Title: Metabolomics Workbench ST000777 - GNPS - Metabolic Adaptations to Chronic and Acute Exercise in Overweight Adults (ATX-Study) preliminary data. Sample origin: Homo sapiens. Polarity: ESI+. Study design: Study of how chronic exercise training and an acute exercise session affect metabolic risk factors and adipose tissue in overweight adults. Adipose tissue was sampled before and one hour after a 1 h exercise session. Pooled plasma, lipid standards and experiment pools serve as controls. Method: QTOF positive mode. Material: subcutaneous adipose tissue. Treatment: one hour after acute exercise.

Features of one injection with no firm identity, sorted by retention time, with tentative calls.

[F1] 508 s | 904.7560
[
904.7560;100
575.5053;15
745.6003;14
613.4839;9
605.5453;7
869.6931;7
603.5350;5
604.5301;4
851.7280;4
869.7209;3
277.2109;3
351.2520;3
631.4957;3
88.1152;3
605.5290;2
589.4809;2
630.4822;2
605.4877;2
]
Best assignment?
Ion formula C55H102NO8+; adduct and structure open. Likely class: Glycerolipids. A better scan would help confirm this.

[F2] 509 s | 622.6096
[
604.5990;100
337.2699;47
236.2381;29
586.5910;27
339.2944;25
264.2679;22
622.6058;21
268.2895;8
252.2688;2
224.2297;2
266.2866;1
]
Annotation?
Losses from the precursor: H2O to 604.5990, 2 H2O to 586.5910.

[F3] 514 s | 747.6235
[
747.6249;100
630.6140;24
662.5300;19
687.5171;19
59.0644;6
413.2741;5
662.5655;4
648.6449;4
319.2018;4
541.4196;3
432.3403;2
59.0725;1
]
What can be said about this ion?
Ion formula C45H83N2O6+; adduct and structure open. Another ion of the same compound would help confirm this.

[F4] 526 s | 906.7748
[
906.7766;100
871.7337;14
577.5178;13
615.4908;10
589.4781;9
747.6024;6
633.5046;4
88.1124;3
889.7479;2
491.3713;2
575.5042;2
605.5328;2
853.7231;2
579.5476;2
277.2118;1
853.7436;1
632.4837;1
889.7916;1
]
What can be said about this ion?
Ion formula C55H104NO8+; adduct and structure open. A better scan would help confirm this.

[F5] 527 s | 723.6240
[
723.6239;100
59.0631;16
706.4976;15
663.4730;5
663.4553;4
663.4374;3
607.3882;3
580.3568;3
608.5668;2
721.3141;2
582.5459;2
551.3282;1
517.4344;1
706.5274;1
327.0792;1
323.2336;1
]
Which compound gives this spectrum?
Ion formula C43H83N2O6+; adduct and structure open. Another ion of the same compound would help confirm this.

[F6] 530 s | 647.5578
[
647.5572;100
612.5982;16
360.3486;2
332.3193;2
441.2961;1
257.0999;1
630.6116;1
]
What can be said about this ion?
Best ion formula, uncertain: C39H76NaO5+.

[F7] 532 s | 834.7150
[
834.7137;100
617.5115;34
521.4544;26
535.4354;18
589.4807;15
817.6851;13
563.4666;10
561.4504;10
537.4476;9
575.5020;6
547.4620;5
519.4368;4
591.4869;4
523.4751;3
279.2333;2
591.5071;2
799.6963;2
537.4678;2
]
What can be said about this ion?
Best ion formula, uncertain: C51H96NO7+.

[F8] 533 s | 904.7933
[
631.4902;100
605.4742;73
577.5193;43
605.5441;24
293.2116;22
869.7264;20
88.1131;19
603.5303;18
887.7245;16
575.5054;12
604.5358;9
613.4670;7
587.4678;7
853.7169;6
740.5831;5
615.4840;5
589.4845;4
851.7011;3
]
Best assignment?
Main product ions: 577.5193 C37H69O4+, 575.5054 C37H67O4+, 293.2116 C18H29O3+. Best ion formula, uncertain: C56H106NO7+.

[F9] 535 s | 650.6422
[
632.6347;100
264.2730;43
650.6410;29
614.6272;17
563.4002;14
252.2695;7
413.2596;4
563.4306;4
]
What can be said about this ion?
A weak lead: Cer 42:1;O2, C42H83NO3, [M+H]+.

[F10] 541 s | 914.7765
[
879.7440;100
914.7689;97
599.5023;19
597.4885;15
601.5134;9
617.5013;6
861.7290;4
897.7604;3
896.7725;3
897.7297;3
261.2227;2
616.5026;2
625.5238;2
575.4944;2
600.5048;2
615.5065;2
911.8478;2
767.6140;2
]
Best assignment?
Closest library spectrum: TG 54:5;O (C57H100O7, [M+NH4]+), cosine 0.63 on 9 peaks; too weak to name it. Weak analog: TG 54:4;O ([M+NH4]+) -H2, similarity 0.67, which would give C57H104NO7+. Losses from the precursor: H2O + NH3 to 879.7440.

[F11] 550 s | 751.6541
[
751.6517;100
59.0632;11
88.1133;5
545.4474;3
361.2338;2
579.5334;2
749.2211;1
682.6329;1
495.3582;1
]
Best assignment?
Ion formula C45H87N2O6+; adduct and structure open. Another ion of the same compound would help confirm this.

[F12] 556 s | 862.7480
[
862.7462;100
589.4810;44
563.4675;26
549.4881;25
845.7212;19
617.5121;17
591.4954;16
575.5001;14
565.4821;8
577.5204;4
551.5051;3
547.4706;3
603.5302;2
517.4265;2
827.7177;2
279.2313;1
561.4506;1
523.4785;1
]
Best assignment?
Likely formula C53H96O7 ([M+NH4]+, ion C53H100NO7+). Likely class: Glycerolipids.

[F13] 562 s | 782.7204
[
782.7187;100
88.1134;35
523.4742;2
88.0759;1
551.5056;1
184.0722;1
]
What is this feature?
Ion formula C48H96NO6+; adduct and structure open.

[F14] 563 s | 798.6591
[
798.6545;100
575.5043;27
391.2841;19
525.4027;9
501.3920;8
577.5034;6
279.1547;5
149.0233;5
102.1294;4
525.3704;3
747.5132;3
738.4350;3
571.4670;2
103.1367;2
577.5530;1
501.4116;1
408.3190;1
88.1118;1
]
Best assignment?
Best ion formula, uncertain: C48H89NNaO6+. Another ion of the same compound would help confirm this.

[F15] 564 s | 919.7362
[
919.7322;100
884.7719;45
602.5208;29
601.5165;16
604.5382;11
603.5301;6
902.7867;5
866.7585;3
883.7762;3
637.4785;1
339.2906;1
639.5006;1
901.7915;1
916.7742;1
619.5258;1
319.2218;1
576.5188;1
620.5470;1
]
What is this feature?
Ion formula C57H100NaO7+; adduct and structure open. Another ion of the same compound would help confirm this.

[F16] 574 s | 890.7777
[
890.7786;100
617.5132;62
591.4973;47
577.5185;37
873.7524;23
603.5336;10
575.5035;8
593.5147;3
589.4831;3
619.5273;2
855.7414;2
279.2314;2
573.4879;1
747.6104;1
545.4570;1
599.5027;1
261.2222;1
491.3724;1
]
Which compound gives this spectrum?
Fragments: 617.5132 C39H69O5+, 591.4973 C37H67O5+, 577.5185 C37H69O4+. Best ion formula, uncertain: C55H104NO7+.

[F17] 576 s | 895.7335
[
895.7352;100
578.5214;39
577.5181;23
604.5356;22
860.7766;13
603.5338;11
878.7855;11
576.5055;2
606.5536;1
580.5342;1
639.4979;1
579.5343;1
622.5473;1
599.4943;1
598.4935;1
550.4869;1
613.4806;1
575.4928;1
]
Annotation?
Best ion formula, uncertain: C55H100NaO7+.

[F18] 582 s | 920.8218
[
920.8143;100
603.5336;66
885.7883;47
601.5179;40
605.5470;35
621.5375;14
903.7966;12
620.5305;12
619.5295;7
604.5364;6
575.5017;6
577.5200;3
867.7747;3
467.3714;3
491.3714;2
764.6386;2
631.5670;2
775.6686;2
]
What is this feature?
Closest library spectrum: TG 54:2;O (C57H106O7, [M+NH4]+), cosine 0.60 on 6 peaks; too weak to name it. Losses from the precursor: NH3 to 903.7966, H2O + NH3 to 885.7883.

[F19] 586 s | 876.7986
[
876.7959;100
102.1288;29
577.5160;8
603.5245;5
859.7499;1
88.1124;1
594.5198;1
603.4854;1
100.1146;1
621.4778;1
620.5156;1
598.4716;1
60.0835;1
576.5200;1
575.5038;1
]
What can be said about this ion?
Best ion formula, uncertain: C55H106NO6+. Likely class: Glycerolipids.

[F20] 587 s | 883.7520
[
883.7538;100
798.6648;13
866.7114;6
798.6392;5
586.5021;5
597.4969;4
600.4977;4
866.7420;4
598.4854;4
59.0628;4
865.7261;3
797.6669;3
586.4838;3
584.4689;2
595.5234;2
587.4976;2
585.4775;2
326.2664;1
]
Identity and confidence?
Best ion formula, uncertain: C55H99N2O6+. Another ion of the same compound would help confirm this.

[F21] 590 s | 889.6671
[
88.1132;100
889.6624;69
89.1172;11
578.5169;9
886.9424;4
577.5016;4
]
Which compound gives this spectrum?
Ion formula C55H94KO6+; adduct and structure open. Another ion of the same compound would help confirm this.

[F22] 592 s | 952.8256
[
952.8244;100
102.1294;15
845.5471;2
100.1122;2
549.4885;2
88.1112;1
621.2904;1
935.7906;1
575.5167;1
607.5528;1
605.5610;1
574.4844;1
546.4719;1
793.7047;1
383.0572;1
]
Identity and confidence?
Small ions: 100.1122 C6H14N+, 88.1112 C5H14N+.

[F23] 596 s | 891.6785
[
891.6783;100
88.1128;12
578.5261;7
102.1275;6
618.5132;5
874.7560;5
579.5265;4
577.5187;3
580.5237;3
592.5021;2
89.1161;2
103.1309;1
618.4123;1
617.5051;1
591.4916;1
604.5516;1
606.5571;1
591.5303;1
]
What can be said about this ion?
Best ion formula, uncertain: C55H96KO6+. Another ion of the same compound would help confirm this.

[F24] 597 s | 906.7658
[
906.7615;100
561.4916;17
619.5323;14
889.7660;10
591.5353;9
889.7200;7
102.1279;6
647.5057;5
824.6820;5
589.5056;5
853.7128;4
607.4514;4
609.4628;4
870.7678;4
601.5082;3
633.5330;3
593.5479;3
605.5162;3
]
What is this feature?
Small ions: 102.1279 C6H16N+.

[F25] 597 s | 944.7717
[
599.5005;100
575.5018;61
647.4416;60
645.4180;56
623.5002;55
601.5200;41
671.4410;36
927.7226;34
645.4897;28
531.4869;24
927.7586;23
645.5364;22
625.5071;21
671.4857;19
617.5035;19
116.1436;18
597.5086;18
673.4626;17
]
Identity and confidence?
Best ion formula, uncertain: C61H102NO6+. Likely class: Glycerolipids.
